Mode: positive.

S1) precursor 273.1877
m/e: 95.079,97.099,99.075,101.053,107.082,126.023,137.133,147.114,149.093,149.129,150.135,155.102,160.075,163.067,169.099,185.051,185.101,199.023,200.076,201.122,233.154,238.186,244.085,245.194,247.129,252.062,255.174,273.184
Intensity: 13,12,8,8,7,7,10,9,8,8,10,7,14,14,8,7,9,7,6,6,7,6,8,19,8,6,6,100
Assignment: Mass differences fit H2O to 255.174, CO to 245.194. By mass alone: 137.133 C10H17+, 97.099 C7H13+. No formula scored well. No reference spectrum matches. tR 3.7 min.

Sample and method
Source: Homo sapiens
Acquired on: maXis
Sample: clinical group: healthy; material: skin
Project: DrugMetabolism
Keywords: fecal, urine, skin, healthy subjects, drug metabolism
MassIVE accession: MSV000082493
